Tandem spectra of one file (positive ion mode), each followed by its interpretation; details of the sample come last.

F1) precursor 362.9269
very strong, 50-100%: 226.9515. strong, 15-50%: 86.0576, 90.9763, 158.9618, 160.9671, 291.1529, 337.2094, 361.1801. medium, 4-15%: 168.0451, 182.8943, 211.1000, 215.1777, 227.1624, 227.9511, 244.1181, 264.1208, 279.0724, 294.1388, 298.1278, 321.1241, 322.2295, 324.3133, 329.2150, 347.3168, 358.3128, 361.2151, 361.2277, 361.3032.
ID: Reads as inorganic or metal-containing ion. This scan alone may not settle the call. Confidence 0.78. It comes off at 9.9 min.

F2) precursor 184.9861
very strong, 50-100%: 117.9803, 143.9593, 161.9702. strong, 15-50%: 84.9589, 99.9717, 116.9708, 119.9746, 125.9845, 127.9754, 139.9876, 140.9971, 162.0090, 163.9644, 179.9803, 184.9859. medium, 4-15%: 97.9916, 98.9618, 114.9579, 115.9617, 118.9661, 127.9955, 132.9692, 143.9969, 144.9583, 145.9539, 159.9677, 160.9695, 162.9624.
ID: Reads as inorganic or metal-containing ion. Confidence 0.80. It comes off at 10.0 min.

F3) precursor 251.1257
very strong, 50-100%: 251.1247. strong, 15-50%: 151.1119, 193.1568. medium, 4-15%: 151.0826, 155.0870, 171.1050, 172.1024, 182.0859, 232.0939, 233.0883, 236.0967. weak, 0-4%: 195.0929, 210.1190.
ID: Best ion formula, uncertain: C12H20NaO4+. This scan alone may not settle the call. It comes off at 9.9 min.

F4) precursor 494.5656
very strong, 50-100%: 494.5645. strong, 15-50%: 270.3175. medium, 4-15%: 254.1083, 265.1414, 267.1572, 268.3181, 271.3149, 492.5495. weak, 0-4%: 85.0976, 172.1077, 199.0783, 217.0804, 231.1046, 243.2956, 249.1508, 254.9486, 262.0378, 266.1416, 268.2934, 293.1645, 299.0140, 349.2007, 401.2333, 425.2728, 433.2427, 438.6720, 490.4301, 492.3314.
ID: Best ion formula, uncertain: C34H72N+. It comes off at 9.9 min.

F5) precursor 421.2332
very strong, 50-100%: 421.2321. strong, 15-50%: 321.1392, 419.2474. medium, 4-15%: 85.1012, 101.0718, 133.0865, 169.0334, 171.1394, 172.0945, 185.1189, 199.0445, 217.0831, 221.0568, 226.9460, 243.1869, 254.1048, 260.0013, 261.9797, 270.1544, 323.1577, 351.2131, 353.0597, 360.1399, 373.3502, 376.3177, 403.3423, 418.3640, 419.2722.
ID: Best ion formula, uncertain: C18H39NaO7P+. It comes off at 9.9 min.

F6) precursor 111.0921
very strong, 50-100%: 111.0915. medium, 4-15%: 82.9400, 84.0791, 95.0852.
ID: Best ion formula, uncertain: C6H11N2+. This scan alone may not settle the call. It comes off at 9.9 min.

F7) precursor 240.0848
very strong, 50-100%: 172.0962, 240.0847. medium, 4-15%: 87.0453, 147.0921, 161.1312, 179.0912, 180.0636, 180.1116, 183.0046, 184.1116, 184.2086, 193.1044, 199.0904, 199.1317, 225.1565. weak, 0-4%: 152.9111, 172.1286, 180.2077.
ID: Best ion formula, uncertain: C9H15NNaO5+. Another ion of the same compound would help confirm this. It comes off at 9.8 min.

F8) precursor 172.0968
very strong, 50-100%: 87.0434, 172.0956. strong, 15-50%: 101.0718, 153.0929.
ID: The ion is C8H14NO3+. It comes off at 9.9 min.

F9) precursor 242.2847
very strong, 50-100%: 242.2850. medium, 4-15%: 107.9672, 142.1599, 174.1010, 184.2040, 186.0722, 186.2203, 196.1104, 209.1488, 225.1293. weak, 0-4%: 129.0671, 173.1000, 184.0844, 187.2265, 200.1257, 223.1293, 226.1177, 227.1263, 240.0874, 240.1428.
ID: [M]+ of C16H36N; best candidate, uncertain: Tetrabutylammonium, CCCC[N+](CCCC)(CCCC)CCCC. It comes off at 9.9 min.

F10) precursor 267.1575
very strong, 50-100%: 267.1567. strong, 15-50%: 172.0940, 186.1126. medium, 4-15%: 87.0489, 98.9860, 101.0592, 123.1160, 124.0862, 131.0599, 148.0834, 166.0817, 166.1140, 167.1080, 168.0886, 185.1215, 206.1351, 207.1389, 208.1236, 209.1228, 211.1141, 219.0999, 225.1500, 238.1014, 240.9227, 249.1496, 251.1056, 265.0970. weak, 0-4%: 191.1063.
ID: Fragments with one fitting formula: 131.0599 C8H7N2+, 124.0862 C6H10N3+. It comes off at 10.0 min.

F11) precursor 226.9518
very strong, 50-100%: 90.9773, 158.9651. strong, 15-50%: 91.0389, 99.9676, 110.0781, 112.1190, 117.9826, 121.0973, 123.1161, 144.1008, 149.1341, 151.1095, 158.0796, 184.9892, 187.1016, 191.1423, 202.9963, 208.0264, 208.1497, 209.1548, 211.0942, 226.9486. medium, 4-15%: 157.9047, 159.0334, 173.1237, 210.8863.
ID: Reads as inorganic or metal-containing ion. This scan alone may not settle the call. Confidence 0.78. It comes off at 9.9 min.

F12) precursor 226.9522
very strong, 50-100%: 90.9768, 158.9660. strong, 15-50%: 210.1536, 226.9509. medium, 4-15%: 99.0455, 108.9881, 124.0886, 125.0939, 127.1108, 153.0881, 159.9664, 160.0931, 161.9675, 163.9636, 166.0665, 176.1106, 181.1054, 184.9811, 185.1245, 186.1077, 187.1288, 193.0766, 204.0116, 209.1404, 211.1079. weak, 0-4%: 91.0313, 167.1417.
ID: Likely salt cluster ion: C3HO4F3Na3+. This scan alone may not settle the call. Confidence 0.95. It comes off at 9.9 min.

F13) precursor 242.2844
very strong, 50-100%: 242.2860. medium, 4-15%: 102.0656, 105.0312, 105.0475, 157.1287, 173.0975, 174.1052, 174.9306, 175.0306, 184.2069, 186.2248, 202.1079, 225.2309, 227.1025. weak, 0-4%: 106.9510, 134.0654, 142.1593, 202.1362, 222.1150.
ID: The ion is C16H36N+. It comes off at 9.9 min.

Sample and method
Listed for the study as a whole: Homo sapiens, environmental samples
Mass spectrometer: maXis
Preparation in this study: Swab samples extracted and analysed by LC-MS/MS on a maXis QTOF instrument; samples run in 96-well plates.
Material: house floor surface
Title: Amazon skin and environmental samples
